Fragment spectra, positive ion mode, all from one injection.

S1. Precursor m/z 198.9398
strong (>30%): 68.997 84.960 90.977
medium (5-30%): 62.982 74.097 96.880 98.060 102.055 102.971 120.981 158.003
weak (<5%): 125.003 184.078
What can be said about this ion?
Likely inorganic or metal-containing ion. Estimated probability 0.80. Eluted at 0.5 min.

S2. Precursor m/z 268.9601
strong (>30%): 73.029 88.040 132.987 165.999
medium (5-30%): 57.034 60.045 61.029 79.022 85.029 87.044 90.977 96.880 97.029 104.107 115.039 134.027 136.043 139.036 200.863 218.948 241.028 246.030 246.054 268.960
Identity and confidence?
Likely inorganic or metal-containing ion. This scan alone may not settle the call. Estimated probability 0.78. Eluted at 0.6 min.

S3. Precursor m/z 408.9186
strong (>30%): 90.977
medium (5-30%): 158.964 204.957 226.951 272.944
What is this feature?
Likely inorganic or metal-containing ion. Estimated probability 0.80. Eluted at 0.6 min.

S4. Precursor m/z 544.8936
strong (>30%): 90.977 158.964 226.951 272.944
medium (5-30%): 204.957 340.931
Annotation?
Likely inorganic or metal-containing ion. Estimated probability 0.80. Eluted at 0.6 min.

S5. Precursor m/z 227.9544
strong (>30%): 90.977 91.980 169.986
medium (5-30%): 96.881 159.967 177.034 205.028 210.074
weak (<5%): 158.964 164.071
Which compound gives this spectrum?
Likely inorganic or metal-containing ion. This scan alone may not settle the call. Estimated probability 0.78. Eluted at 0.6 min.

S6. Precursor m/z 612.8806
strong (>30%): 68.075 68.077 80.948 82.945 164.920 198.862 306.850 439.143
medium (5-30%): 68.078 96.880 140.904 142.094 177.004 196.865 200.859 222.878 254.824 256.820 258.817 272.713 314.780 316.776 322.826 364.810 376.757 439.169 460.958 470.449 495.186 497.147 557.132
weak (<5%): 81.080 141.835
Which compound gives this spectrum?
Likely inorganic or metal-containing ion. Estimated probability 0.80. Eluted at 0.6 min.

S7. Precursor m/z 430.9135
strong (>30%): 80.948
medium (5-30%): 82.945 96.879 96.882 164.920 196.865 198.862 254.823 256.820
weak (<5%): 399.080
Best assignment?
Likely inorganic or metal-containing ion. Estimated probability 0.80. Eluted at 0.6 min.

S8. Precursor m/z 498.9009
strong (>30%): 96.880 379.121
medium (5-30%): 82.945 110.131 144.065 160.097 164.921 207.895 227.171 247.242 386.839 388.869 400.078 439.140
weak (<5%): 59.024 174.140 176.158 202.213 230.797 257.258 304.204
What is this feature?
Likely inorganic or metal-containing ion. This scan alone may not settle the call. Estimated probability 0.78. Eluted at 0.6 min.

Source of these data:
Source given for the study: environmental samples
This injection: extract: PPL solid-phase extraction; material: marine dissolved organic matter, PPL extract; method: laboratory 9
Data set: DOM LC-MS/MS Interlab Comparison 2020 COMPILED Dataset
